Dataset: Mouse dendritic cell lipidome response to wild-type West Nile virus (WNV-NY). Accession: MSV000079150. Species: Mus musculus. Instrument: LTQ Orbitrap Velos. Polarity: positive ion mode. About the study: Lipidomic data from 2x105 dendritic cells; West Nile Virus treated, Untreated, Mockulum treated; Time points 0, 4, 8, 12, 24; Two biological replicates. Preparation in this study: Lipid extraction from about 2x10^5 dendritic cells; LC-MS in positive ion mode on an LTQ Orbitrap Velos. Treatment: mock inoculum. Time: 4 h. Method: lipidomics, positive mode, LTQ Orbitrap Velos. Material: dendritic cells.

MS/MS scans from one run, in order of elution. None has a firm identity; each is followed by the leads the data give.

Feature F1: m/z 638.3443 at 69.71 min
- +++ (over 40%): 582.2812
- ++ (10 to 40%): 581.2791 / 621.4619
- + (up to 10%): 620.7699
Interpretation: Neutral losses: C4H8 to 582.2812. Formula candidates: C29H52NO14+ 0.10.

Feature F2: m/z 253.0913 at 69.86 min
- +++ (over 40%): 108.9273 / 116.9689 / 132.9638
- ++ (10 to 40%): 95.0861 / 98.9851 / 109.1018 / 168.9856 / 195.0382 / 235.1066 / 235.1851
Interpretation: Fragments with one fitting formula: 109.1018 C8H13+, 95.0861 C7H11+.

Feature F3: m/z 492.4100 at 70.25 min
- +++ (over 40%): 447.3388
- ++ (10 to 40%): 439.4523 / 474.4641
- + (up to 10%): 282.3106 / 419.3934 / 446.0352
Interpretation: Formula candidates: C30H54NO4+ 0.30.

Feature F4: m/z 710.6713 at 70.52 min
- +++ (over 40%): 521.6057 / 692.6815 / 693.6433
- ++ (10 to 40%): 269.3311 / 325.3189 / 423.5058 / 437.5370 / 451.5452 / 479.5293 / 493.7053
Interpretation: Best ion formula, uncertain: C44H88NO5+.

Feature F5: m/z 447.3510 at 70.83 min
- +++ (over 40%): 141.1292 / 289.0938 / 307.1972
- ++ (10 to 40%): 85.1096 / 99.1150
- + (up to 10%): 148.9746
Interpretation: Best ion formula, uncertain: C28H47O4+. Some main peaks are unassigned, so the spectrum may be mixed.

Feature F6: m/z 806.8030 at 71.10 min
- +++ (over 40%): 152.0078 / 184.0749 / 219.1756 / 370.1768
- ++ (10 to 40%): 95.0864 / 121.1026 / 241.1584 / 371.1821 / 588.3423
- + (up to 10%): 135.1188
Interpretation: Fragments with one fitting formula: 121.1026 C9H13+, 95.0864 C7H11+.

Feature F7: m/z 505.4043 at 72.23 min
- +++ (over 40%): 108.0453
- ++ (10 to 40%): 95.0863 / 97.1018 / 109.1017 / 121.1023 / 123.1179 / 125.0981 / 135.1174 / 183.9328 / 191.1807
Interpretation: Formula candidates: C30H53N2O4+ 0.84. If right, neutral C30H52N2O4, [M+H]+. Under C30H53N2O4+: fragments: 191.1807 C14H23+, 135.1174 C10H15+, 125.0981 C8H13O+, 123.1179 C9H15+, 121.1023 C9H13+, 109.1017 C8H13+, 108.0453 C6H6NO+, 97.1018 C7H13+, 95.0863 C7H11+.

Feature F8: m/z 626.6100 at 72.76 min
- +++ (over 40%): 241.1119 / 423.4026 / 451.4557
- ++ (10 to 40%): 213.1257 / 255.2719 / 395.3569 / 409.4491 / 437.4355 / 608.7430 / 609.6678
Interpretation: Likely inorganic or metal-containing ion. This scan alone may not settle the call. Confidence 0.78.

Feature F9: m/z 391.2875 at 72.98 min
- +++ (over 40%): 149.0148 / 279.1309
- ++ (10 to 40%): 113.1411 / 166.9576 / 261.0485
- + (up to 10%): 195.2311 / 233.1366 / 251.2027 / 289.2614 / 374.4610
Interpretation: Best ion formula, uncertain: C24H39O4+. Some main peaks are unassigned, so the spectrum may be mixed.

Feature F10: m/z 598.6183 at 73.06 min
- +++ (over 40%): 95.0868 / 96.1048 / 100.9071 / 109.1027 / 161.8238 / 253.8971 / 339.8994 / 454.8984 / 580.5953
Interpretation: Best ion formula, uncertain: C38H80NO3+.

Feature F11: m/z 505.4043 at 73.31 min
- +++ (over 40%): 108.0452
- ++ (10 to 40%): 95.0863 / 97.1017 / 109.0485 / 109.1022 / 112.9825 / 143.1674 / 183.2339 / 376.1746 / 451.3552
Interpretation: Best ion formula, uncertain: C30H53N2O4+. Confidence 0.63.
Peak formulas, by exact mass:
451.3552: C26H47N2O4+ (C4H6 lost)
109.1022: C8H13+
108.0452: C6H6NO+
97.1017: C7H13+
95.0863: C7H11+

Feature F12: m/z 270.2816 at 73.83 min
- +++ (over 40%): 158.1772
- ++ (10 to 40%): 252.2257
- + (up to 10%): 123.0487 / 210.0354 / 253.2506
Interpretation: Best ion formula, uncertain: C17H36NO+. Some main peaks are unassigned, so the spectrum may be mixed.

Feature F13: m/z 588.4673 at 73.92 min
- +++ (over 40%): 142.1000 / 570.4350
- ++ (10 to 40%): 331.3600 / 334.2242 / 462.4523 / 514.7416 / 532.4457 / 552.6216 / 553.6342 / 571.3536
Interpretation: Best ion formula, uncertain: C36H62NO5+. This scan alone may not settle the call.

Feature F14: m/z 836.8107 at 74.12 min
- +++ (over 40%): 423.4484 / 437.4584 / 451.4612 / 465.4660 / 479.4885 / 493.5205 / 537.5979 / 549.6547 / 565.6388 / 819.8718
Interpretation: Best ion formula, uncertain: C53H106NO5+. This scan alone may not settle the call.

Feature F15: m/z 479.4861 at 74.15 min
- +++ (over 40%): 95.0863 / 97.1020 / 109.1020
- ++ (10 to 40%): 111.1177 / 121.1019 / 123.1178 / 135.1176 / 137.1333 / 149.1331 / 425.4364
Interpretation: Best ion formula, uncertain: C32H63O2+. Confidence 0.58.
Peak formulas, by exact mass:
149.1331: C11H17+
137.1333: C10H17+
135.1176: C10H15+
123.1178: C9H15+
121.1019: C9H13+
111.1177: C8H15+
109.1020: C8H13+
97.1020: C7H13+
95.0863: C7H11+
